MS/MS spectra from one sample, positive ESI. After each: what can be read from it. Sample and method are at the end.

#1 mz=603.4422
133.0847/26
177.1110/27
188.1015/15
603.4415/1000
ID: Ion formula probably C31H64NaO9+. A better scan would help confirm this. RT 598 s.
Ranked candidates for C31H64O9 [M+Na]+: CCCCCCCCCCCCCCCOCCOCCOCCOCCOCCOCCOCCOCCO 0.23; CCCCCCCCCCCCCOCCOCCOCCOCCOCCOCCOCCOCCOCC 0.11; CCCCCCCCCCCCOCC(C)OCC(C)OCC(C)OCCOCCOCCOCCOCCO 0.04; CCCCCCCCCCCCCOCC(C)OCC(C)OCCOCCOCCOCCOCCOCCO 0.04; something else 0.58

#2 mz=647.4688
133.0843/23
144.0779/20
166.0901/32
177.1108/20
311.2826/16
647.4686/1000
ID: Ion formula probably C33H68NaO10+. A better scan would help confirm this. RT 596 s.
Ranked candidates for C33H68O10 [M+Na]+: CCCCCCCCCCCCCCCOCCOCCOCCOCCOCCOCCOCCOCCOCCO 0.15; CCCCCCCCCCCCOCC(C)OCC(C)OCC(C)OCCOCCOCCOCCOCCOCCO 0.06; CCCCCCCCCCCCCOCCOCCOCCOCCOCCOCCOCCOCCOCCOCC 0.05; something else 0.74

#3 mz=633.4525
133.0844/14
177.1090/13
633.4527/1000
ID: Likely formula C32H66O10 ([M+Na]+, ion C32H66NaO10+). Likely class: Organooxygen compounds. Another ion of the same compound would help confirm this. RT 570 s.

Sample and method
Species named by the depositors: Homo sapiens
Mass spectrometer: maXis
Material: child mattress dust
Health: no asthma
Title: Mattress Dust
